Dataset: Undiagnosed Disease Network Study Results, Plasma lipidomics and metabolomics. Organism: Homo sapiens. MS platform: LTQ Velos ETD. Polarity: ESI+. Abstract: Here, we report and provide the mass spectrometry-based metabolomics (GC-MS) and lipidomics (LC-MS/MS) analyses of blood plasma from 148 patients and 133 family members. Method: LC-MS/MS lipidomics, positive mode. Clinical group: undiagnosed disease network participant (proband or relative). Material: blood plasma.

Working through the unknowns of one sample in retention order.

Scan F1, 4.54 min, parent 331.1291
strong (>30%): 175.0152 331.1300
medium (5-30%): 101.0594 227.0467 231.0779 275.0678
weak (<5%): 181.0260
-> Tentative composition C15H24O6P+.
Possible structures for C15H23O6P [M+H]+ (probability): CCCCOP(=O)(OCC1(CO)COC1)Oc1ccccc1 (in silico), p=15%; something else, p=85%
Peak assignments: 101.0594 C5H9O2+; 175.0152 C6H8O4P+; 227.0467 C10H12O4P+; 231.0779 C10H16O4P+; 275.0678 C11H16O6P+ loss of C4H8; 331.1300 C15H24O6P+ precursor

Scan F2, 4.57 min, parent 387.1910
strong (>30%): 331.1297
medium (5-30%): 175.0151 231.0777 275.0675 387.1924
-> Losses from the precursor: C4H8 to 331.1297. Formula candidates: C19H32O6P+ (100% of fragment height); C24H28NaO3+ (100% of fragment height). Top candidate: [M+H]+ of C19H31O6P. If C19H32O6P+: assigned ions: 331.1297 C15H24O6P+, 275.0675 C11H16O6P+, 231.0777 C10H16O4P+, 175.0151 C6H8O4P+.

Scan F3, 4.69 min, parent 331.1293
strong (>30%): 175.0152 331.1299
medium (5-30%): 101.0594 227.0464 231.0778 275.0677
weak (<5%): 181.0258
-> Tentative composition C15H24O6P+.
Possible structures for C15H23O6P [M+H]+ (probability): CCCCOP(=O)(OCC1(CO)COC1)Oc1ccccc1 (in silico), p=15%; something else, p=85%
Peak assignments: 101.0594 C5H9O2+; 175.0152 C6H8O4P+; 227.0464 C10H12O4P+; 231.0778 C10H16O4P+; 275.0677 C11H16O6P+ loss of C4H8; 331.1299 C15H24O6P+ precursor

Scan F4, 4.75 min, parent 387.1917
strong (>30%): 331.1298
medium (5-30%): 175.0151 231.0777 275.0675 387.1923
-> Losses from the precursor: C4H8 to 331.1298. Formula candidates: C19H32O6P+ (100% of fragment height). Top candidate: [M+H]+ of C19H31O6P. If C19H32O6P+: fragment formulas: 331.1298 C15H24O6P+, 275.0675 C11H16O6P+, 231.0777 C10H16O4P+, 175.0151 C6H8O4P+.

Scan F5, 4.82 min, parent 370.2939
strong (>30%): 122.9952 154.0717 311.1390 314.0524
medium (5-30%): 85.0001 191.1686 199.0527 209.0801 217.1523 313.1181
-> Tentative composition C21H40NO4+.

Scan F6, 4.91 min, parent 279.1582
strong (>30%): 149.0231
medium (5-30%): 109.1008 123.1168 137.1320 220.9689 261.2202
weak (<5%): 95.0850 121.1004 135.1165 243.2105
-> C16H23O4+; most likely C16H22O4 as [M+H]+. No structure assigned.
Possible structures for C16H22O4 [M+H]+ (probability): Dibutyl phthalate, CCCCOC(=O)c1ccccc1C(=O)OCCCC, p=30%; Diisobutyl phthalate, CC(C)COC(=O)c1ccccc1C(=O)OCC(C)C, p=7%; MEHP, CCCCC(CC)COC(=O)c1ccccc1C(=O)O, p=5%; something else, p=58%
Peak assignments: 95.0850 C7H11+; 109.1008 C8H13+; 123.1168 C9H15+; 137.1320 C10H17+; 149.0231 C8H5O3+

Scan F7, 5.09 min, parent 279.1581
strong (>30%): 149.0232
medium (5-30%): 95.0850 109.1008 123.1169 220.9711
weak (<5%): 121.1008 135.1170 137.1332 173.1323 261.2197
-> [M+H]+ of C16H22O4; a weak lead is Dibutyl phthalate, CCCCOC(=O)c1ccccc1C(=O)OCCCC or something close to it.
Possible structures for C16H22O4 [M+H]+ (probability): Dibutyl phthalate, CCCCOC(=O)c1ccccc1C(=O)OCCCC, p=50%; Diisobutyl phthalate, CC(C)COC(=O)c1ccccc1C(=O)OCC(C)C, p=7%; MEHP, CCCCC(CC)COC(=O)c1ccccc1C(=O)O, p=5%; something else, p=38%
Peak assignments: 95.0850 C7H11+; 109.1008 C8H13+; 123.1169 C9H15+; 149.0232 C8H5O3+

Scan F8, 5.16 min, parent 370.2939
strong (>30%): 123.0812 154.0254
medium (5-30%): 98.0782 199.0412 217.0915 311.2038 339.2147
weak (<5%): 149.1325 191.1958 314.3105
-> Tentative composition C21H40NO4+. This scan alone may not settle the call.

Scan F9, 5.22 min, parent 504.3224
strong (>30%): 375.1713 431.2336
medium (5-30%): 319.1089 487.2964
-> Tentative composition C29H47NO4P+.
Possible structures for C29H43O4P [M+NH4]+ (probability): CC(C)(C)c1cc2c(c(C(C)(C)C)c1)OP(=O)(O)Oc1c(cc(C(C)(C)C)cc1C(C)(C)C)C2, p=47%; something else, p=53%
Peak assignments: 319.1089 C17H20O4P+; 375.1713 C21H28O4P+; 431.2336 C25H36O4P+ loss of C4H11N; 487.2964 C29H44O4P+ loss of NH3

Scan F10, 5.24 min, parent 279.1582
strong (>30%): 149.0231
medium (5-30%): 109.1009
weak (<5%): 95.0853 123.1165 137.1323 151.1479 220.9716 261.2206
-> [M+H]+ of C16H22O4; a weak lead is Dibutyl phthalate, CCCCOC(=O)c1ccccc1C(=O)OCCCC or something close to it.
Possible structures for C16H22O4 [M+H]+ (probability): Dibutyl phthalate, CCCCOC(=O)c1ccccc1C(=O)OCCCC, p=51%; Diisobutyl phthalate, CC(C)COC(=O)c1ccccc1C(=O)OCC(C)C, p=7%; MEHP, CCCCC(CC)COC(=O)c1ccccc1C(=O)O, p=5%; something else, p=37%
Peak assignments: 95.0853 C7H11+; 109.1009 C8H13+; 123.1165 C9H15+; 149.0231 C8H5O3+

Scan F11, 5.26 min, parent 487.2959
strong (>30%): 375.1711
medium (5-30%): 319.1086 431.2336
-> Tentatively CC(C)(C)c1cc2c(c(C(C)(C)C)c1)OP(=O)(O)Oc1c(cc(C(C)(C)C)cc1C(C)(C)C)C2 (C29H43O4P, [M+H]+).
Possible structures for C29H43O4P [M+H]+ (probability): CC(C)(C)c1cc2c(c(C(C)(C)C)c1)OP(=O)(O)Oc1c(cc(C(C)(C)C)cc1C(C)(C)C)C2, p=54%; CC(C)(C)c1ccc2c(C(C)(C)C)c1Cc1c(C(C)(C)C)ccc(c1C(C)(C)C)OP(=O)(O)O2, p=4%; COP1(=O)Oc2c(cc(C(C)(C)C)cc2C(C)(C)C)-c2cc(C(C)(C)C)cc(C(C)(C)C)c2O1, p=4%; CC(C)(C)c1cc2c(c(C(C)(C)C)c1)Cc1c(cc(C(C)(C)C)cc1C(C)(C)C)OP(=O)(O)O2, p=4%; something else, p=34%
Peak assignments: 319.1086 C17H20O4P+; 375.1711 C21H28O4P+; 431.2336 C25H36O4P+ loss of C4H8

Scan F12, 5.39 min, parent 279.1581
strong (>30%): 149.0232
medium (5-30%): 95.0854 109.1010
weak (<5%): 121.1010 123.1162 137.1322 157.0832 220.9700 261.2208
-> [M+H]+ of C16H22O4; a weak lead is Dibutyl phthalate, CCCCOC(=O)c1ccccc1C(=O)OCCCC or something close to it.
Possible structures for C16H22O4 [M+H]+ (probability): Dibutyl phthalate, CCCCOC(=O)c1ccccc1C(=O)OCCCC, p=51%; Diisobutyl phthalate, CC(C)COC(=O)c1ccccc1C(=O)OCC(C)C, p=7%; MEHP, CCCCC(CC)COC(=O)c1ccccc1C(=O)O, p=5%; something else, p=37%
Peak assignments: 95.0854 C7H11+; 109.1010 C8H13+; 149.0232 C8H5O3+

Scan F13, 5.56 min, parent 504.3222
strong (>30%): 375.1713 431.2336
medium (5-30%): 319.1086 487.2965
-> Tentative composition C29H47NO4P+.
Possible structures for C29H43O4P [M+NH4]+ (probability): CC(C)(C)c1cc2c(c(C(C)(C)C)c1)OP(=O)(O)Oc1c(cc(C(C)(C)C)cc1C(C)(C)C)C2, p=47%; something else, p=53%
Peak assignments: 319.1086 C17H20O4P+; 375.1713 C21H28O4P+; 431.2336 C25H36O4P+ loss of C4H11N; 487.2965 C29H44O4P+ loss of NH3

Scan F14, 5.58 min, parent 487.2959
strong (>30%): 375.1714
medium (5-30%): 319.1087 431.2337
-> Tentatively CC(C)(C)c1cc2c(c(C(C)(C)C)c1)OP(=O)(O)Oc1c(cc(C(C)(C)C)cc1C(C)(C)C)C2 (C29H43O4P, [M+H]+).
Possible structures for C29H43O4P [M+H]+ (probability): CC(C)(C)c1cc2c(c(C(C)(C)C)c1)OP(=O)(O)Oc1c(cc(C(C)(C)C)cc1C(C)(C)C)C2, p=54%; CC(C)(C)c1ccc2c(C(C)(C)C)c1Cc1c(C(C)(C)C)ccc(c1C(C)(C)C)OP(=O)(O)O2, p=4%; COP1(=O)Oc2c(cc(C(C)(C)C)cc2C(C)(C)C)-c2cc(C(C)(C)C)cc(C(C)(C)C)c2O1, p=4%; CC(C)(C)c1cc2c(c(C(C)(C)C)c1)Cc1c(cc(C(C)(C)C)cc1C(C)(C)C)OP(=O)(O)O2, p=4%; something else, p=34%
Peak assignments: 319.1087 C17H20O4P+; 375.1714 C21H28O4P+; 431.2337 C25H36O4P+ loss of C4H8

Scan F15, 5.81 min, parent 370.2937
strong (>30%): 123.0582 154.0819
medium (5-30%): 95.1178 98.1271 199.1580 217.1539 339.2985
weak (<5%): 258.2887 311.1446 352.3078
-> Tentative composition C21H40NO4+. This scan alone may not settle the call. Much of the strong signal is not assigned to this ion.

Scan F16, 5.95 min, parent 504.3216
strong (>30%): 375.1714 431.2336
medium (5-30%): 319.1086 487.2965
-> Tentative composition C29H47NO4P+.
Possible structures for C29H43O4P [M+NH4]+ (probability): CC(C)(C)c1cc2c(c(C(C)(C)C)c1)OP(=O)(O)Oc1c(cc(C(C)(C)C)cc1C(C)(C)C)C2, p=47%; something else, p=53%
Peak assignments: 319.1086 C17H20O4P+; 375.1714 C21H28O4P+; 431.2336 C25H36O4P+ loss of C4H11N; 487.2965 C29H44O4P+ loss of NH3

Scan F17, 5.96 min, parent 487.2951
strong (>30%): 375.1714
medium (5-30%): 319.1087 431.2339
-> Tentatively CC(C)(C)c1cc2c(c(C(C)(C)C)c1)OP(=O)(O)Oc1c(cc(C(C)(C)C)cc1C(C)(C)C)C2 (C29H43O4P, [M+H]+).
Possible structures for C29H43O4P [M+H]+ (probability): CC(C)(C)c1cc2c(c(C(C)(C)C)c1)OP(=O)(O)Oc1c(cc(C(C)(C)C)cc1C(C)(C)C)C2, p=54%; CC(C)(C)c1ccc2c(C(C)(C)C)c1Cc1c(C(C)(C)C)ccc(c1C(C)(C)C)OP(=O)(O)O2, p=4%; COP1(=O)Oc2c(cc(C(C)(C)C)cc2C(C)(C)C)-c2cc(C(C)(C)C)cc(C(C)(C)C)c2O1, p=4%; CC(C)(C)c1cc2c(c(C(C)(C)C)c1)Cc1c(cc(C(C)(C)C)cc1C(C)(C)C)OP(=O)(O)O2, p=4%; something else, p=34%
Peak assignments: 319.1087 C17H20O4P+; 375.1714 C21H28O4P+; 431.2339 C25H36O4P+ loss of C4H8

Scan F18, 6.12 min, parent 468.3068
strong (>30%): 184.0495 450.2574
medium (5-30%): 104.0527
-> Ion formula C22H47NO7P+; adduct and structure open. This scan alone may not settle the call. Much of the strong signal is not assigned to this ion.

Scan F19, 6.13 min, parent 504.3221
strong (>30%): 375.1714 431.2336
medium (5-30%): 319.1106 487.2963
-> Tentative composition C29H47NO4P+.
Possible structures for C29H43O4P [M+NH4]+ (probability): CC(C)(C)c1cc2c(c(C(C)(C)C)c1)OP(=O)(O)Oc1c(cc(C(C)(C)C)cc1C(C)(C)C)C2, p=47%; something else, p=53%
Peak assignments: 375.1714 C21H28O4P+; 431.2336 C25H36O4P+ loss of C4H11N; 487.2963 C29H44O4P+ loss of NH3

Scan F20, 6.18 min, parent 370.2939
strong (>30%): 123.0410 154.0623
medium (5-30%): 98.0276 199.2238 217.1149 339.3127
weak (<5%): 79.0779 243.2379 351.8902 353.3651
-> Tentative composition C21H40NO4+. Much of the strong signal is not assigned to this ion.

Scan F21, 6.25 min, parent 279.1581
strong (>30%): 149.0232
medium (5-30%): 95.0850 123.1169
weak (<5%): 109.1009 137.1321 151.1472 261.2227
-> [M+H]+ of C16H22O4; a weak lead is Dibutyl phthalate, CCCCOC(=O)c1ccccc1C(=O)OCCCC or something close to it.
Possible structures for C16H22O4 [M+H]+ (probability): Dibutyl phthalate, CCCCOC(=O)c1ccccc1C(=O)OCCCC, p=51%; Diisobutyl phthalate, CC(C)COC(=O)c1ccccc1C(=O)OCC(C)C, p=7%; MEHP, CCCCC(CC)COC(=O)c1ccccc1C(=O)O, p=5%; something else, p=37%
Peak assignments: 95.0850 C7H11+; 109.1009 C8H13+; 123.1169 C9H15+; 149.0232 C8H5O3+

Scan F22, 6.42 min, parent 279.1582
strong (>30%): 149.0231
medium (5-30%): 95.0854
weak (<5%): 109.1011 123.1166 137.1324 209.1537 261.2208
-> [M+H]+ of C16H22O4; a weak lead is Dibutyl phthalate, CCCCOC(=O)c1ccccc1C(=O)OCCCC or something close to it.
Possible structures for C16H22O4 [M+H]+ (probability): Dibutyl phthalate, CCCCOC(=O)c1ccccc1C(=O)OCCCC, p=52%; Diisobutyl phthalate, CC(C)COC(=O)c1ccccc1C(=O)OCC(C)C, p=7%; MEHP, CCCCC(CC)COC(=O)c1ccccc1C(=O)O, p=5%; something else, p=36%
Peak assignments: 95.0854 C7H11+; 149.0231 C8H5O3+

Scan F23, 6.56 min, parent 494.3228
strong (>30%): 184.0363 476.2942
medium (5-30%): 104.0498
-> Tentative composition C24H49NO7P+. This scan alone may not settle the call.

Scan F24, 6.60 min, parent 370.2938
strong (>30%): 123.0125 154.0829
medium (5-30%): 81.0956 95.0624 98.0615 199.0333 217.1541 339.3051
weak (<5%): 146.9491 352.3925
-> Tentative composition C21H40NO4+. This scan alone may not settle the call. Much of the strong signal is not assigned to this ion.

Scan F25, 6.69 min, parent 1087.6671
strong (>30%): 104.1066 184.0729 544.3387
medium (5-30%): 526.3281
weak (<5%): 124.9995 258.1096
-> Tentative composition C56H101N2O14P2+.
Peak assignments: 104.1066 C5H14NO+; 184.0729 C5H15NO4P+

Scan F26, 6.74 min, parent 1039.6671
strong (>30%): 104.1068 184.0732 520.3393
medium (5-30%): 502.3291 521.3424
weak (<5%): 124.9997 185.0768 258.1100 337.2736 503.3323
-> Tentative composition C52H101N2O14P2+.
Peak assignments: 104.1068 C5H14NO+; 184.0732 C5H15NO4P+

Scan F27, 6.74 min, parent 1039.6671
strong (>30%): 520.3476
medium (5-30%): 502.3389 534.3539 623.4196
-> Tentative composition C52H101N2O14P2+. This scan alone may not settle the call. Much of the strong signal is not assigned to this ion.

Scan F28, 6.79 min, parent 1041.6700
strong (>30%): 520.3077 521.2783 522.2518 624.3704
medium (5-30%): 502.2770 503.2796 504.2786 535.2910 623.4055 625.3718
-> Tentative composition C52H101N2O14P2+. What was isolated is the M+2 isotope of that ion.

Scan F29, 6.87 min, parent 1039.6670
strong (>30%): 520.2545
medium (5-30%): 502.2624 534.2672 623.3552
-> Tentative composition C52H101N2O14P2+. This scan alone may not settle the call. Much of the strong signal is not assigned to this ion.

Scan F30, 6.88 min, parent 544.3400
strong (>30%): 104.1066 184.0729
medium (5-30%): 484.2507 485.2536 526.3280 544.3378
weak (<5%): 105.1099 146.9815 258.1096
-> Probably LPC 20:4, C28H50NO7P, as [M+H]+.
Peak assignments: 104.1066 C5H14NO+; 184.0729 C5H15NO4P+; 526.3280 C28H49NO6P+ loss of H2O; 544.3378 C28H51NO7P+ precursor

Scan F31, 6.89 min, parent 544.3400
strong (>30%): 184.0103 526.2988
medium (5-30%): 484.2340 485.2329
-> Ion formula C28H51NO7P+; adduct and structure open. This scan alone may not settle the call. Much of the strong signal is not assigned to this ion.

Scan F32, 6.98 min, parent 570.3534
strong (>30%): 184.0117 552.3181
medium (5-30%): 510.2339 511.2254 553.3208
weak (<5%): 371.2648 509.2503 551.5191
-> Ion formula C30H53NO7P+; adduct and structure open. This scan alone may not settle the call.

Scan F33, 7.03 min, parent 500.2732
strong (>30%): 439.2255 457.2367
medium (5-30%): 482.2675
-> Ion formula C23H44NNaO7P+; adduct and structure open. This scan alone may not settle the call.

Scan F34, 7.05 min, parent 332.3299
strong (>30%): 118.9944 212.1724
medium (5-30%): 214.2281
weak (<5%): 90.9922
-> Tentative composition C23H42N+. Much of the strong signal is not assigned to this ion.
